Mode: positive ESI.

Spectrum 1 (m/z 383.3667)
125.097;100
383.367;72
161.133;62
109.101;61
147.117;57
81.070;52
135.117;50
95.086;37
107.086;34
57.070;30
Low-mass fragments fit 161.133 C12H17+, 147.117 C11H15+, 135.117 C10H15+, 125.097 C8H13O+, 109.101 C8H13+, 107.086 C8H11+, 95.086 C7H11+, 81.070 C6H9+, 57.070 C4H9+. No formula scored well. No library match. Retention 5.3 min.

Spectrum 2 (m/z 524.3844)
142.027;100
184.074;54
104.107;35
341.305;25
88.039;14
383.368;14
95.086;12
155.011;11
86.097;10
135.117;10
Low-mass fragments fit 135.117 C10H15+, 104.107 C5H14NO+, 95.086 C7H11+, 88.039 C3H6NO2+, 86.097 C5H12N+. No formula scored well. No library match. Retention 5.4 min.

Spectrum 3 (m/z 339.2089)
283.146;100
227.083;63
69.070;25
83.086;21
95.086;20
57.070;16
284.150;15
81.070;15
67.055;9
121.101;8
Losses from the precursor: C4H8 to 283.146. Low-mass fragments fit 121.101 C9H13+, 95.086 C7H11+, 83.086 C6H11+, 81.070 C6H9+, 69.070 C5H9+, 67.055 C5H7+, 57.070 C4H9+. Candidate ion formulas, none certain: C20H32ClO2+ (score 0.14, explains 86%). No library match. Retention 5.4 min.

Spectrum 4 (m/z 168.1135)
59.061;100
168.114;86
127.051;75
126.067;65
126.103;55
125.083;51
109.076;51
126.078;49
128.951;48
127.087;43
Tentative composition C8H14N3O+. Retention 5.4 min.
Peak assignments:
- 168.114 = precursor
- 127.087 = C6H11N2O+ loss of C2H3N
- 126.103 = C6H12N3+ loss of C2H2O
- 126.067 = C5H8N3O+ loss of C3H6
- 109.076 = C6H9N2+ loss of C2H5NO
- 59.061 = C2H7N2+ loss of C6H7NO

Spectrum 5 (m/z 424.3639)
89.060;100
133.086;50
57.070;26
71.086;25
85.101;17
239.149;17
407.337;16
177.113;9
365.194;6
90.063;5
[M+NH4]+ of C22H46O6; a weak lead is Laureth-5, CCCCCCCCCCCCOCCOCCOCCOCCOCCO or something close to it. Class: Organooxygen compounds. Retention 5.5 min.
Peak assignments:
- 407.337 = C22H47O6+ loss of NH3
- 239.149 = C10H23O6+ loss of C12H27N
- 85.101 = C6H13+
- 71.086 = C5H11+
- 57.070 = C4H9+
Structure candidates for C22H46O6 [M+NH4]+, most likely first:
- Laureth-5, CCCCCCCCCCCCOCCOCCOCCOCCOCCO 69%
- CCCCCC(C)CCCCCOCCOCCOCCOCCOCCO 7%
- CCCCCCCCC(C)CCOCCOCCOCCOCCOCCO 6%
- CCCCCCC(C)CCCCOCCOCCOCCOCCOCCO 3%
- none of these 15%

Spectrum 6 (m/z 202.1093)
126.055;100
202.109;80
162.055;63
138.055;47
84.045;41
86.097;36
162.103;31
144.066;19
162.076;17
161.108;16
Low-mass fragments fit 161.108 C10H13N2+, 144.066 C6H10NO3+, 126.055 C6H8NO2+, 86.097 C5H12N+, 84.045 C4H6NO+. No formula scored well. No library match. Retention 5.5 min.

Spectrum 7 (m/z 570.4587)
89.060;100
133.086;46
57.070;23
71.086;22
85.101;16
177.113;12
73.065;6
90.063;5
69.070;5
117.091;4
[M+NH4]+ of C29H60O9; a weak lead is CCCCCCCCCCCCCOCCOCCOCCOCCOCCOCCOCCOCCO or something close to it. Retention 5.6 min.
Peak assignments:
- 177.113 = C8H17O4+
- 133.086 = C6H13O3+
- 117.091 = C6H13O2+
- 89.060 = C4H9O2+
- 85.101 = C6H13+
- 73.065 = C4H9O+
- 71.086 = C5H11+
- 69.070 = C5H9+
- 57.070 = C4H9+
Structure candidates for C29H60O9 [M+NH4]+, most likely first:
- CCCCCCCCCCCCCOCCOCCOCCOCCOCCOCCOCCOCCO 41%
- CC(C)CCCCCCCCCCOCCOCCOCCOCCOCCOCCOCCOCCO 10%
- none of these 49%

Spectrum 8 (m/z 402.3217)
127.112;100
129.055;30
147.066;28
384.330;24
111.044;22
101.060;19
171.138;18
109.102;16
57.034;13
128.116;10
Ion C22H44NO5+, likely [M+NH4]+ of C22H40O5; structure open. Retention 5.6 min.
Peak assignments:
- 171.138 = C10H19O2+
- 147.066 = C6H11O4+
- 129.055 = C6H9O3+
- 127.112 = C8H15O+
- 111.044 = C6H7O2+
- 109.102 = C8H13+
- 101.060 = C5H9O2+
- 57.034 = C3H5O+

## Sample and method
Mass spectrometer: Q-Exactive
Study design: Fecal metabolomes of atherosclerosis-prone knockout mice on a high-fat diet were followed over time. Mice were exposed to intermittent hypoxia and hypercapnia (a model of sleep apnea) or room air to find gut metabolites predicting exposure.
This injection: run type: blank
Study: assorted dataset
